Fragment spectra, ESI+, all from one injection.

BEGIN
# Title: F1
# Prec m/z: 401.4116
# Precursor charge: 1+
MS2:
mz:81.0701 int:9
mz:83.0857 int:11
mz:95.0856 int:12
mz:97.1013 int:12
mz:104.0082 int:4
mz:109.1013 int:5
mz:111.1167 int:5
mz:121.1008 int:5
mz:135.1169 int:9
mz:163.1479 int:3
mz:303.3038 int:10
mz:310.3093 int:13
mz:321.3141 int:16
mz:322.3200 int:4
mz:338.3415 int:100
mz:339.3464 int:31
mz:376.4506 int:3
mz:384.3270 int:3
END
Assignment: Tentative composition C24H53N2O2+. Estimated probability 0.51. tR 2.6 min.
Annotated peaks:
- 338.3415: C22H44NO+ (C2H9NO lost)
- 135.1169: C10H15+
- 121.1008: C9H13+
- 111.1167: C8H15+
- 109.1013: C8H13+
- 97.1013: C7H13+
- 95.0856: C7H11+
- 83.0857: C6H11+
- 81.0701: C6H9+

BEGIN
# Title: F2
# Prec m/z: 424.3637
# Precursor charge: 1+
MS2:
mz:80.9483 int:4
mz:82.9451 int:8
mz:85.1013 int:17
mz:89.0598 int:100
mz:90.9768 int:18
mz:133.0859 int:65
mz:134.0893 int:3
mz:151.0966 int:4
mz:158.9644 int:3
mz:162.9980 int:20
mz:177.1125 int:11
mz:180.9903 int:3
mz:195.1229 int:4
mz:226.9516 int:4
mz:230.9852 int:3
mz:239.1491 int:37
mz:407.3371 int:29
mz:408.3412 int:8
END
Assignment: Tentatively Laureth-5, CCCCCCCCCCCCOCCOCCOCCOCCOCCO or a related isomer (C22H46O6, [M+NH4]+). Class: Organooxygen compounds. Estimated probability 0.61. tR 2.5 min.
Possible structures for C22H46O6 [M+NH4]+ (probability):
- Laureth-5, CCCCCCCCCCCCOCCOCCOCCOCCOCCO (61%)
- not listed (39%)
Annotated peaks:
- 407.3371: C22H47O6+ (NH3 lost)
- 239.1491: C10H23O6+
- 195.1229: C8H19O5+
- 151.0966: C6H15O4+
- 85.1013: C6H13+

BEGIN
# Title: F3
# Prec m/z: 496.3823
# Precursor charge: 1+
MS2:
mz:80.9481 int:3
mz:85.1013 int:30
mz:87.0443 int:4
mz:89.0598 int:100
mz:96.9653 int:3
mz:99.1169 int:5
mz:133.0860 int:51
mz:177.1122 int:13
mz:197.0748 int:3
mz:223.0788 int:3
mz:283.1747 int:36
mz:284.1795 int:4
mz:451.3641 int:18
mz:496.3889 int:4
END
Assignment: Ion C25H54NO8+, likely [M+NH4]+ of C25H50O8; structure open. Class: Carboxylic acids and derivatives. Estimated probability 0.74. tR 2.6 min.
Possible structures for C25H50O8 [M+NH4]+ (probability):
- CCCCCCCCCCCCOCCOCCOCCOCCOCCOCCOC=O (in silico) (16%)
- not listed (84%)
Annotated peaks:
- 496.3889: C25H54NO8+ precursor
- 451.3641: C24H51O7+ (CH3NO lost)
- 283.1747: C12H27O7+
- 177.1122: C8H17O4+
- 133.0860: C6H13O3+
- 99.1169: C7H15+
- 89.0598: C4H9O2+
- 87.0443: C4H7O2+
- 85.1013: C6H13+

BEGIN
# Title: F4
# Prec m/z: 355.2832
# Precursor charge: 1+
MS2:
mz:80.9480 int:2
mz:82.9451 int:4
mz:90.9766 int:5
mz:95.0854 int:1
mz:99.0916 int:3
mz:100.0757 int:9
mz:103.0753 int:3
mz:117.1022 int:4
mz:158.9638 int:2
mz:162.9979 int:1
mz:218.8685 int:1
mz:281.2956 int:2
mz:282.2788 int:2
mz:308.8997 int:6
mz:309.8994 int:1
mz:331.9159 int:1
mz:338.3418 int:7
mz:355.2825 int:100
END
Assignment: Ion formula C19H40NaO4+; adduct and structure open. Another ion of the same compound would help confirm this. tR 2.6 min.

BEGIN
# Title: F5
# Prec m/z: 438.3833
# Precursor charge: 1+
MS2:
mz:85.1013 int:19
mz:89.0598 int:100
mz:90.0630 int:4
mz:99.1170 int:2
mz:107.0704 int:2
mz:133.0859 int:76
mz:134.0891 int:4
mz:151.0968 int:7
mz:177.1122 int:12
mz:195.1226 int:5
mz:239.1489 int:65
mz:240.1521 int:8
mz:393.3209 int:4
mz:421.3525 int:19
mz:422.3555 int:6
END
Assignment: Low-mass fragments fit 151.0968 C6H15O4+, 133.0859 C6H13O3+, 89.0598 C4H9O2+, 85.1013 C6H13+. Commonly read as 133.0859 (polyethylene glycol unit), 89.0598 (polyethylene glycol unit), though other structures fit. No formula scored well. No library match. tR 2.5 min.

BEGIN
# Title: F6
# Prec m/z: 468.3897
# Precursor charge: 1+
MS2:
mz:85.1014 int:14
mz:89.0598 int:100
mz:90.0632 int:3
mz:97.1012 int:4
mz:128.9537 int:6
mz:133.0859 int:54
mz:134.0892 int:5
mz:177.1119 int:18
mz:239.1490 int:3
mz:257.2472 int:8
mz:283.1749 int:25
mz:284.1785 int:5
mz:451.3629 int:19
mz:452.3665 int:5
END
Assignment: Ion C24H54NO7+, likely [M+NH4]+ of C24H50O7; structure open. Class: Organooxygen compounds. Estimated probability 0.81. tR 2.5 min.
Possible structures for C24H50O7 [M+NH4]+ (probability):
- Hexaethylene glycol monododecyl ether, CCCCCCCCCCCCOCCOCCOCCOCCOCCOCCO (20%)
- CCCCCCCCCCC(C)OCCOCCOCCOCCOCCOCCO (in silico) (5%)
- not listed (75%)
Annotated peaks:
- 451.3629: C24H51O7+ (NH3 lost)
- 283.1749: C12H27O7+
- 257.2472: C16H33O2+
- 97.1012: C7H13+
- 85.1014: C6H13+

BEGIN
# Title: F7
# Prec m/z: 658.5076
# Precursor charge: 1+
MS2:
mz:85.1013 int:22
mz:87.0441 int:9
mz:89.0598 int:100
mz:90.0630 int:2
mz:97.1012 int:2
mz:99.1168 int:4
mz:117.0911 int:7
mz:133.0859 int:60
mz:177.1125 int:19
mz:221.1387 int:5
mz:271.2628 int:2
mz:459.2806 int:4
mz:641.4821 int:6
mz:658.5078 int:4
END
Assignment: Ion C33H72NO11+, likely [M+NH4]+ of C33H68O11; structure open. Class: Organooxygen compounds. Estimated probability 0.76. tR 2.5 min.
Possible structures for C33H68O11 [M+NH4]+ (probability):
- C13-Alcohol-10-ethoxylate, CCCCCCCCCCCCCOCCOCCOCCOCCOCCOCCOCCOCCOCCOCCO (23%)
- CCCCCCCCCCCC(C)OCCOCCOCCOCCOCCOCCOCCOCCOCCOCCO (20%)
- CC(C)CCCCCCCCCCOCCOCCOCCOCCOCCOCCOCCOCCOCCOCCO (5%)
- not listed (52%)
Annotated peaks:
- 658.5078: C33H72NO11+ precursor
- 641.4821: C33H69O11+ (NH3 lost)
- 459.2806: C20H43O11+
- 221.1387: C10H21O5+
- 177.1125: C8H17O4+
- 133.0859: C6H13O3+
- 117.0911: C6H13O2+
- 89.0598: C4H9O2+
- 87.0441: C4H7O2+
- 85.1013: C6H13+

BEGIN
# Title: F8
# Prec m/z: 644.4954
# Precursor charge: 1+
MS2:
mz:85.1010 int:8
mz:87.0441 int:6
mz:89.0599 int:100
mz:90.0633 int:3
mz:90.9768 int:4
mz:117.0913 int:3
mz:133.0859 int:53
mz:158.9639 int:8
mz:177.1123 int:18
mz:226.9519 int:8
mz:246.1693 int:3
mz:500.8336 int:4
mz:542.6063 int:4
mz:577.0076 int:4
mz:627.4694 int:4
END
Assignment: Tentatively CCCCCCCCCCCCOCCOCCOCCOCCOCCOCCOCCOCCOCCOCCO or a related isomer (C32H66O11, [M+NH4]+). Class: Organooxygen compounds. Estimated probability 0.66. tR 2.5 min.
Possible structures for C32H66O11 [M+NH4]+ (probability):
- CCCCCCCCCCCCOCCOCCOCCOCCOCCOCCOCCOCCOCCOCCO (66%)
- not listed (34%)
Annotated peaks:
- 627.4694: C32H67O11+ (NH3 lost)
- 177.1123: C8H17O4+
- 133.0859: C6H13O3+
- 89.0599: C4H9O2+
- 87.0441: C4H7O2+
- 85.1010: C6H13+

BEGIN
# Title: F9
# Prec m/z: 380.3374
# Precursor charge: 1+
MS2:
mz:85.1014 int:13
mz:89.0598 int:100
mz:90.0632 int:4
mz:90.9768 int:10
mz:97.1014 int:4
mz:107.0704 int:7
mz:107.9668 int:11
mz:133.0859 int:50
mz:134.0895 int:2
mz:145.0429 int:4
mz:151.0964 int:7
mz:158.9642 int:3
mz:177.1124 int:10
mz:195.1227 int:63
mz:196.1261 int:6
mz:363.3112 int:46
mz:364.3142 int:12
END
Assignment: [M+NH4]+ of C20H42O5; probably 3,6,9,12-Tetraoxatetracosan-1-ol, CCCCCCCCCCCCOCCOCCOCCOCCO or a near isomer. Class: Organooxygen compounds. Estimated probability 0.81. tR 2.5 min.
Possible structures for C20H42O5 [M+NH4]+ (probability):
- 3,6,9,12-Tetraoxatetracosan-1-ol, CCCCCCCCCCCCOCCOCCOCCOCCO (81%)
- 2-[2-[2-[2-(3-methylundecoxy)ethoxy]ethoxy]ethoxy]ethanol, CCCCCCCCC(C)CCOCCOCCOCCOCCO (6%)
- not listed (13%)
Annotated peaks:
- 363.3112: C20H43O5+ (NH3 lost)
- 195.1227: C8H19O5+
- 151.0964: C6H15O4+
- 107.0704: C4H11O3+
- 97.1014: C7H13+
- 85.1014: C6H13+

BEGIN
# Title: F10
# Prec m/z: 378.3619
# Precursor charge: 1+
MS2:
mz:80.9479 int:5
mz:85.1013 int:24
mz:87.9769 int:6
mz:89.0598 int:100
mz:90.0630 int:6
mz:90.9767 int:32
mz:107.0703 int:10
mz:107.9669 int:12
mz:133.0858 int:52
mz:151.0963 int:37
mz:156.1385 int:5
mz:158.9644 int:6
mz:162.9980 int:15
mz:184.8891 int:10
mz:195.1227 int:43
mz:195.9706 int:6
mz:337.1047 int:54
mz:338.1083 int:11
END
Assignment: Low-mass fragments fit 156.1385 C9H18NO+, 133.0858 C6H13O3+, 107.0703 C4H11O3+, 89.0598 C4H9O2+, 85.1013 C6H13+. Commonly read as 133.0858 (polyethylene glycol unit), 89.0598 (polyethylene glycol unit), though other structures fit. No formula scored well. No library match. tR 2.6 min.

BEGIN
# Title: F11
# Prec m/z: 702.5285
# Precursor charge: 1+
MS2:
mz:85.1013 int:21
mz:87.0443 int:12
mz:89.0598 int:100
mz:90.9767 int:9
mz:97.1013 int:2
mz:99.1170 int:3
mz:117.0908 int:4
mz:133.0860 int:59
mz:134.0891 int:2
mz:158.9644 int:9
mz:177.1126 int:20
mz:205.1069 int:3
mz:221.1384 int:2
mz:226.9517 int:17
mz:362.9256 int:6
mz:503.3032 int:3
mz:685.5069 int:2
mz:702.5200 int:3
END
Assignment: Low-mass fragments fit 133.0860 C6H13O3+, 89.0598 C4H9O2+, 87.0443 C4H7O2+, 85.1013 C6H13+. Commonly read as 133.0860 (polyethylene glycol unit), 89.0598 (polyethylene glycol unit), though other structures fit. Ranked ion formulas (unconfirmed): C35H77NO10P+ (score 0.08, explains 68%). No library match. tR 2.5 min.

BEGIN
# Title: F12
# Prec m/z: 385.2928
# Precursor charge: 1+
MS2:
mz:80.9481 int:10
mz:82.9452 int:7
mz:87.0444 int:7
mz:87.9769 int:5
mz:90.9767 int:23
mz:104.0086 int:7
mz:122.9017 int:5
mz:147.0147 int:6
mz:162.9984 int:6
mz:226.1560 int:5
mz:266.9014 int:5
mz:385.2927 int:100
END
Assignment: Ion formula C20H42NaO5+; adduct and structure open. Another ion of the same compound would help confirm this. tR 2.5 min.

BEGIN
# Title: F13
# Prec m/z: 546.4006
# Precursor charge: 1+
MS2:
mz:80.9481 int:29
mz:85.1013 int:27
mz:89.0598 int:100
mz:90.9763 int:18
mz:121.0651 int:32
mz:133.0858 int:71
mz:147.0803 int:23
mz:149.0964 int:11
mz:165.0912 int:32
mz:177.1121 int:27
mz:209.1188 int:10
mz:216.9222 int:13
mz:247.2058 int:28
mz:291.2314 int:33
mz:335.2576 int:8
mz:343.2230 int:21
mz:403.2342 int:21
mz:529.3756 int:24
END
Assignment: Tentatively CCCCCCCCCc1ccc(OCCOCCOCCOCCOCCOCCOCCO)cc1 or a related isomer (C29H52O8, [M+NH4]+). Class: Benzene and substituted derivatives. Estimated probability 0.52. tR 2.4 min.
Possible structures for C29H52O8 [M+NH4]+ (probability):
- CCCCCCCCCc1ccc(OCCOCCOCCOCCOCCOCCOCCO)cc1 (12%)
- CCCCCCC(C)(C)c1ccc(OCCOCCOCCOCCOCCOCCOCCO)cc1 (12%)
- not listed (76%)
Annotated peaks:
- 529.3756: C29H53O8+ (NH3 lost)
- 403.2342: C20H35O8+
- 291.2314: C19H31O2+
- 247.2058: C17H27O+
- 165.0912: C10H13O2+
- 149.0964: C10H13O+
- 147.0803: C10H11O+
- 121.0651: C8H9O+
- 85.1013: C6H13+

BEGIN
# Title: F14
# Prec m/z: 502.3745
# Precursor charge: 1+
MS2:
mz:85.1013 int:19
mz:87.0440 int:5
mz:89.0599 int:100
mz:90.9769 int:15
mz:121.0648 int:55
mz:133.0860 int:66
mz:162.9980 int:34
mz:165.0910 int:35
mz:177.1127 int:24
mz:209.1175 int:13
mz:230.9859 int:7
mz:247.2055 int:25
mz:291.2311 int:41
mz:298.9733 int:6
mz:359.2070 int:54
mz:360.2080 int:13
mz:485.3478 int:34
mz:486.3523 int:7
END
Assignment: Tentatively CCCCCCCCCc1ccc(OCCOCCOCCOCCOCCOCCO)cc1 or a related isomer (C27H48O7, [M+NH4]+). Class: Benzene and substituted derivatives. Estimated probability 0.51. tR 2.4 min.
Possible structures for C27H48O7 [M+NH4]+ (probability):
- CCCCCCC(C)(C)c1ccc(OCCOCCOCCOCCOCCOCCO)cc1 (21%)
- CCCCCCCCCc1ccc(OCCOCCOCCOCCOCCOCCO)cc1 (14%)
- not listed (65%)
Annotated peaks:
- 485.3478: C27H49O7+ (NH3 lost)
- 359.2070: C18H31O7+
- 247.2055: C17H27O+
- 209.1175: C12H17O3+
- 165.0910: C10H13O2+
- 121.0648: C8H9O+
- 87.0440: C4H7O2+
- 85.1013: C6H13+

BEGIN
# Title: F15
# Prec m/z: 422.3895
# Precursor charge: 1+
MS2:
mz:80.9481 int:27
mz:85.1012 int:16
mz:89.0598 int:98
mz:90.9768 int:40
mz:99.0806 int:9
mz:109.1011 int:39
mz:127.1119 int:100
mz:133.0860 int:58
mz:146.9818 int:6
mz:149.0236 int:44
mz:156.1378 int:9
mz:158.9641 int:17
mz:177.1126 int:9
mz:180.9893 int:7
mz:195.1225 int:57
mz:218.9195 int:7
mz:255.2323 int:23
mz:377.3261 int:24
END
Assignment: Low-mass fragments fit 133.0860 C6H13O3+, 127.1119 C8H15O+, 109.1011 C8H13+, 99.0806 C6H11O+, 89.0598 C4H9O2+, 85.1012 C6H13+. Commonly read as 133.0860 (polyethylene glycol unit), 89.0598 (polyethylene glycol unit), though other structures fit. No formula scored well. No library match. tR 2.6 min.

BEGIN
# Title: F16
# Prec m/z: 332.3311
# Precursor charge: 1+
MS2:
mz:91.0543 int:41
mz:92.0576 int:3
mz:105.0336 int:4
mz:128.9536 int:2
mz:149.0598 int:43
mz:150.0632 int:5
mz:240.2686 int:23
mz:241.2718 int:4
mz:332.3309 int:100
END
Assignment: Ion formula C23H42N+; adduct and structure open. Class: Benzene and substituted derivatives. Estimated probability 1.00. tR 2.4 min.
Annotated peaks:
- 332.3309: C23H42N+ precursor
- 240.2686: C16H34N+ (C7H8 lost)
- 91.0543: C7H7+

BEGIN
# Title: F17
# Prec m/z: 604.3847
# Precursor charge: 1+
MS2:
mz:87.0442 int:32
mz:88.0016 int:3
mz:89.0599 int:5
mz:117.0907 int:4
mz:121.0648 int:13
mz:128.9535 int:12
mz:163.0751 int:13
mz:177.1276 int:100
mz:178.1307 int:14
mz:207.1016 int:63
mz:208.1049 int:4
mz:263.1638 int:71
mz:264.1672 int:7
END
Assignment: Likely Cc1cc(CCC(=O)OCCOCCOCCOC(=O)CCc2cc(C)c(O)c(C(C)(C)C)c2)cc(C(C)(C)C)c1O (C34H50O8, [M+NH4]+). Class: Benzene and substituted derivatives. Estimated probability 0.85. tR 2.4 min.
Possible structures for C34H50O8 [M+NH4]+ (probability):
- Cc1cc(CCC(=O)OCCOCCOCCOC(=O)CCc2cc(C)c(O)c(C(C)(C)C)c2)cc(C(C)(C)C)c1O (85%)
- not listed (15%)
Annotated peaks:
- 263.1638: C16H23O3+ from *CCOC(=O)CCc1cc(C)c(O)c(C(C)(C)C)c1
- 207.1016: C12H15O3+
- 177.1276: C12H17O+ from *Cc1cc(C)c(O)c(C(C)(C)C)c1
- 163.0751: C10H11O2+
- 121.0648: C8H9O+
- 87.0442: C4H7O2+

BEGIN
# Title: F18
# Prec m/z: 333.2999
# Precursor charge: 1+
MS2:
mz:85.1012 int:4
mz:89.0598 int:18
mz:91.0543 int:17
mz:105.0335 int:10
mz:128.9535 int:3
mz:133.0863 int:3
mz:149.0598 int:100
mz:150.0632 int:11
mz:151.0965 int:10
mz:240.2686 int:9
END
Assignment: Ion C19H41O4+, likely [M+H]+ of C19H40O4; structure open. tR 2.6 min.

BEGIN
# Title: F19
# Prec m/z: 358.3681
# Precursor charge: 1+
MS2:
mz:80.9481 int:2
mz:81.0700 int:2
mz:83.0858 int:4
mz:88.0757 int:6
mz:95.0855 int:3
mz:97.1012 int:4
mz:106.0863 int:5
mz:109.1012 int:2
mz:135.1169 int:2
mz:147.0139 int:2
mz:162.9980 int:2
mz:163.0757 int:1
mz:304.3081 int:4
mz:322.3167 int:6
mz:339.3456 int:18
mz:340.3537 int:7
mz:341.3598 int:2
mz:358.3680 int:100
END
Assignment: Low-mass fragments fit 135.1169 C10H15+, 109.1012 C8H13+, 106.0863 C4H12NO2+, 97.1012 C7H13+, 95.0855 C7H11+, 88.0757 C4H10NO+, 83.0858 C6H11+, 81.0700 C6H9+. No formula scored well. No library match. tR 2.6 min.

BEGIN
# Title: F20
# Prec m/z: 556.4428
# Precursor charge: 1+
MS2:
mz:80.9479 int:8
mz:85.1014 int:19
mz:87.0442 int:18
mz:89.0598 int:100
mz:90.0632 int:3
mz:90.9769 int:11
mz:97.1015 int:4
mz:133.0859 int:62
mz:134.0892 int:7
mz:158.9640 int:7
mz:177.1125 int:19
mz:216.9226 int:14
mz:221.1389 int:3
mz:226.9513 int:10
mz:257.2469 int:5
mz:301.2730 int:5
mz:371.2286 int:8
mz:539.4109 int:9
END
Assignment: Tentatively Octaethylene glycol monododecyl ether, CCCCCCCCCCCCOCCOCCOCCOCCOCCOCCOCCOCCO or a related isomer (C28H58O9, [M+NH4]+). Class: Organooxygen compounds. Estimated probability 0.56. tR 2.5 min.
Possible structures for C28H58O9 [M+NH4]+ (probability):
- Octaethylene glycol monododecyl ether, CCCCCCCCCCCCOCCOCCOCCOCCOCCOCCOCCOCCO (56%)
- not listed (44%)
Annotated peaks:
- 371.2286: C16H35O9+
- 301.2730: C18H37O3+
- 257.2469: C16H33O2+
- 177.1125: C8H17O4+
- 133.0859: C6H13O3+
- 97.1015: C7H13+
- 89.0598: C4H9O2+
- 87.0442: C4H7O2+
- 85.1014: C6H13+

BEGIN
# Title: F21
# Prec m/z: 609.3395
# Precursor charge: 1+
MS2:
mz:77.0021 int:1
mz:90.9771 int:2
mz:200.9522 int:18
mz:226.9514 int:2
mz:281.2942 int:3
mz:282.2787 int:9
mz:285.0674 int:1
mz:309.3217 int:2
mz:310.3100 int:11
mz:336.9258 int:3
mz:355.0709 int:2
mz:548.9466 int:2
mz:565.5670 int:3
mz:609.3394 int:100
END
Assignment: Ion formula C34H50NaO8+; adduct and structure open. Another ion of the same compound would help confirm this. tR 2.4 min.

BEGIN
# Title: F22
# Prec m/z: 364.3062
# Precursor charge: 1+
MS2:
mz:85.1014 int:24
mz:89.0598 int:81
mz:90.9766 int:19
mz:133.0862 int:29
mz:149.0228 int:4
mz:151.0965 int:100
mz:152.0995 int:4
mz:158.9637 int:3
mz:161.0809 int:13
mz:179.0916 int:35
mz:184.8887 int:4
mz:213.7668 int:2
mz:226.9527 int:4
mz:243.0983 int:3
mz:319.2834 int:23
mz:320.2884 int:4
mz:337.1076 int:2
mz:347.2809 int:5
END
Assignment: Tentatively 2-[2-(2-dodecoxyethoxy)ethoxy]ethyl formate, CCCCCCCCCCCCOCCOCCOCCOC=O or a related isomer (C19H38O5, [M+NH4]+). Estimated probability 0.59. tR 2.7 min.
Possible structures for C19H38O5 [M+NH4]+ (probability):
- 2-[2-(2-dodecoxyethoxy)ethoxy]ethyl formate, CCCCCCCCCCCCOCCOCCOCCOC=O (59%)
- not listed (41%)
Annotated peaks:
- 319.2834: C18H39O4+ (CH3NO lost)
- 179.0916: C7H15O5+
- 161.0809: C7H13O4+
- 151.0965: C6H15O4+
- 85.1014: C6H13+

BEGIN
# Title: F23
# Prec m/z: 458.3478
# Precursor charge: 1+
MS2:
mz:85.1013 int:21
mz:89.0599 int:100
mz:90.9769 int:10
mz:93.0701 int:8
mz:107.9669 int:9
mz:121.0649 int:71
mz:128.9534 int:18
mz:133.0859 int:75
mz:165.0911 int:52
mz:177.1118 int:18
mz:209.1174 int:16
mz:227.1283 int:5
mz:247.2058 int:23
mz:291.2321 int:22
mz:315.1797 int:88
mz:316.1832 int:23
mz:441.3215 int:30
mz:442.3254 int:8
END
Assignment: Tentatively CCCCCCCCCc1ccc(OCCOCCOCCOCCOCCO)cc1 or a related isomer (C25H44O6, [M+NH4]+). Class: Benzene and substituted derivatives. Estimated probability 0.51. tR 2.4 min.
Possible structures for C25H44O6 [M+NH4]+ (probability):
- CCCCCCC(C)(C)c1ccc(OCCOCCOCCOCCOCCO)cc1 (28%)
- CCCCCCCCCc1ccc(OCCOCCOCCOCCOCCO)cc1 (14%)
- not listed (58%)
Annotated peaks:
- 441.3215: C25H45O6+ (NH3 lost)
- 315.1797: C16H27O6+
- 247.2058: C17H27O+
- 227.1283: C12H19O4+
- 209.1174: C12H17O3+
- 165.0911: C10H13O2+
- 121.0649: C8H9O+
- 93.0701: C7H9+
- 85.1013: C6H13+

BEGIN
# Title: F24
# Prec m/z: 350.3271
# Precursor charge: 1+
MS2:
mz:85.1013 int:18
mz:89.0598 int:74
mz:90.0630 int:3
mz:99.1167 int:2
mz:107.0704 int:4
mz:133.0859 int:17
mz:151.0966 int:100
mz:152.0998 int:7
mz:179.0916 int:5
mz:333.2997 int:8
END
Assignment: Tentatively 2-[2-(2-tridecoxyethoxy)ethoxy]ethanol, CCCCCCCCCCCCCOCCOCCOCCO or a related isomer (C19H40O4, [M+NH4]+). Class: Organooxygen compounds. Estimated probability 0.52. tR 2.6 min.
Possible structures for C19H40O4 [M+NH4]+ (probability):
- 2-[2-(2-tridecoxyethoxy)ethoxy]ethanol, CCCCCCCCCCCCCOCCOCCOCCO (34%)
- 2-[2-[2-(11-methyldodecoxy)ethoxy]ethoxy]ethanol, CC(C)CCCCCCCCCCOCCOCCOCCO (7%)
- not listed (59%)
Annotated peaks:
- 333.2997: C19H41O4+ (NH3 lost)
- 151.0966: C6H15O4+
- 107.0704: C4H11O3+
- 85.1013: C6H13+

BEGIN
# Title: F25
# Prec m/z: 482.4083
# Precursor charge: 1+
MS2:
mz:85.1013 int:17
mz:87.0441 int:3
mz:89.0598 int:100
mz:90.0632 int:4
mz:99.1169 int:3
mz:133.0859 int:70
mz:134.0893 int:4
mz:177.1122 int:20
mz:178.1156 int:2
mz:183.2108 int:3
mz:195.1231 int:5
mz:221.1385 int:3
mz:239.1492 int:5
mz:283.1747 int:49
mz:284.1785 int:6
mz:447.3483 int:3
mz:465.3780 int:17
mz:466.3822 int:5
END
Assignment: Ion C25H56NO7+, likely [M+NH4]+ of C25H52O7; structure open. Class: Organooxygen compounds. Estimated probability 0.86. tR 2.5 min.
Possible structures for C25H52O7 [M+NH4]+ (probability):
- CCCCCCCCCCCCCOCCOCCOCCOCCOCCOCCO (23%)
- CCCCCCCCCCCC(C)OCCOCCOCCOCCOCCOCCO (in silico) (8%)
- not listed (69%)
Annotated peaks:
- 465.3780: C25H53O7+ (NH3 lost)
- 283.1747: C12H27O7+
- 239.1492: C10H23O6+
- 195.1231: C8H19O5+
- 85.1013: C6H13+

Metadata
Acquired on: Q Exactive
Study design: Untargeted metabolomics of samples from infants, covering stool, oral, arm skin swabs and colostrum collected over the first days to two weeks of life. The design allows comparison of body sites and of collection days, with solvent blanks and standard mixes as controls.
Run type: blank
Method: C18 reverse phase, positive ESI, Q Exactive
